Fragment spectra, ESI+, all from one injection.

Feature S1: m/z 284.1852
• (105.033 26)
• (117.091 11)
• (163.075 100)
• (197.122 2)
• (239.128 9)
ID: Ion formula probably C15H26NO4+. Some main peaks are unassigned, so the spectrum may be mixed. RT = 224 s

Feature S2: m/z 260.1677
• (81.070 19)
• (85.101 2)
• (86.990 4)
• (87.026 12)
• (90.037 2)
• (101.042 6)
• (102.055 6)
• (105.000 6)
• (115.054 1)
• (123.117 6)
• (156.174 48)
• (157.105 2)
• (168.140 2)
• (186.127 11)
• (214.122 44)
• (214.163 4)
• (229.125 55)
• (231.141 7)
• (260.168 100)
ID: Ion formula probably C13H26NO2S+. Estimated probability 0.68. RT = 228 s.
Peak assignments: 260.168 = C13H26NO2S+ precursor; 231.141 = C12H23O2S+ (CH3N lost); 229.125 = C12H21O2S+ (CH5N lost); 214.163 = C12H24NS+ (CH2O2 lost); 156.174 = C10H22N+ (C3H4O2S lost); 123.117 = C9H15+ (C4H11NO2S lost); 105.000 = C3H5O2S+ (C10H21N lost); 102.055 = C4H8NO2+ (C9H18S lost); 101.042 = C5H9S+ (C8H17NO2 lost); 87.026 = C4H7S+ (C9H19NO2 lost); 86.990 = C3H3OS+ (C10H23NO lost); 81.070 = C6H9+ (C7H17NO2S lost)
Ranked candidates for C13H25NO2S [M+H]+: 0.26 2-nonyl-1,3-thiazolidine-4-carboxylic acid, CCCCCCCCCC1NC(C(=O)O)CS1; 0.74 other

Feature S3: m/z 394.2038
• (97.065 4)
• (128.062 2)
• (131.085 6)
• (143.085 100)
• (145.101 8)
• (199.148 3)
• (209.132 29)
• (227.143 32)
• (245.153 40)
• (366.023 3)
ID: Ion formula probably C21H32NO4S+. Estimated probability 0.51. RT = 231 s.
Peak assignments: 245.153 = C16H21O2+ (C5H11NO2S lost); 227.143 = C16H19O+ (C5H13NO3S lost); 209.132 = C16H17+ (C5H15NO4S lost); 145.101 = C11H13+; 143.085 = C11H11+; 131.085 = C10H11+

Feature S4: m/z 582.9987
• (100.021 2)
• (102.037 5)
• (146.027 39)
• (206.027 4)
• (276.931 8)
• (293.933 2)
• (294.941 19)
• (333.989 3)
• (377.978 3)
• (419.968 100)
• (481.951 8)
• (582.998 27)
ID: Likely inorganic or metal-containing ion. Estimated probability 0.65. RT = 233 s

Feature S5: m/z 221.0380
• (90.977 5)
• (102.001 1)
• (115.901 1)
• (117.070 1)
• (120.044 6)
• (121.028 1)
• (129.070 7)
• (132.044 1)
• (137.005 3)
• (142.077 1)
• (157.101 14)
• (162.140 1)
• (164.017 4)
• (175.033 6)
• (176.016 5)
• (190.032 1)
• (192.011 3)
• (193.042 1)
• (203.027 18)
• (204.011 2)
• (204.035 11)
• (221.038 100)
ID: Likely formula C10H8N2O2S ([M+H]+, ion C10H9N2O2S+). Estimated probability 0.89. RT = 234 s.
Peak assignments: 221.038 = C10H9N2O2S+ precursor; 204.035 = C10H8N2OS+•; 204.011 = C10H6NO2S+ (NH3 lost); 203.027 = C10H7N2OS+ (H2O lost); 192.011 = C9H6NO2S+ (CH3N lost); 176.016 = C9H6NOS+ (CH3NO lost); 175.033 = C9H7N2S+ (CH2O2 lost); 164.017 = C8H6NOS+ (C2H3NO lost); 137.005 = C7H5OS+ (C3H4N2O lost); 132.044 = C8H6NO+ (C2H3NOS lost); 129.070 = C10H9+ (N2O2S lost); 120.044 = C7H6NO+ (C3H3NOS lost); 117.070 = C9H9+ (CN2O2S lost); 102.001 = C3H4NOS+ (C7H5NO lost)
Ranked candidates for C10H8N2O2S [M+H]+: 0.14 ON=Cc1csc(-c2ccccc2O)n1 (in silico); 0.86 other

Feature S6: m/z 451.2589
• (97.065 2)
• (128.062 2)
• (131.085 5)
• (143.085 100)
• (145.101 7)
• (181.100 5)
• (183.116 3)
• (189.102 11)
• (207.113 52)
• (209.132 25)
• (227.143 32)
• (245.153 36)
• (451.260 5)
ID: Ion formula probably C27H35N2O4+. Estimated probability 0.84. RT = 235 s.
Peak assignments: 451.260 = C27H35N2O4+ precursor; 245.153 = C16H21O2+; 227.143 = C16H19O+; 209.132 = C16H17+; 207.113 = C11H15N2O2+; 189.102 = C11H13N2O+; 181.100 = C14H13+; 145.101 = C11H13+; 143.085 = C11H11+; 131.085 = C10H11+

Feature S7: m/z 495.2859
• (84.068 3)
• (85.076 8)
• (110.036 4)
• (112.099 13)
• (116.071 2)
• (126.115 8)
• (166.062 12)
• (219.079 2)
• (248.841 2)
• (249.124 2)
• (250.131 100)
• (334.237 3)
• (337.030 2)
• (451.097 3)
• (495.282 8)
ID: Low-mass fragments fit 85.076 C4H9N2+. Candidate ion formulas, none certain: C29H39N2O5+ (score 0.24, explains 78%). RT = 235 s

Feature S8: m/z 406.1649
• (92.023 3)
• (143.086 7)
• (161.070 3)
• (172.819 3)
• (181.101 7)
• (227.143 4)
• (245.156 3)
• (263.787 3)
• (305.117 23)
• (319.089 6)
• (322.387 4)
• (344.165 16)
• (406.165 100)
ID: Ion formula probably C24H24NO5+. Estimated probability 0.63. RT = 235 s.
Peak assignments: 406.165 = C24H24NO5+ precursor; 344.165 = C23H22NO2+ (CH2O3 lost); 305.117 = C20H17O3+ (C4H7NO2 lost); 227.143 = C16H19O+ (C8H5NO4 lost); 181.101 = C14H13+; 143.086 = C11H11+

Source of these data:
Sample origin: Pseudomonas
Instrument: Q Exactive
Preparation in this study: Crude Pseudomonas extract fractionated by SPE (20-100%) and numbered chromatographic fractions; LC-MS/MS on a Q Exactive.
Fraction: 12
Study: Fractions Pseudomonas
Keywords: Bioactivity guided fractionation
Repository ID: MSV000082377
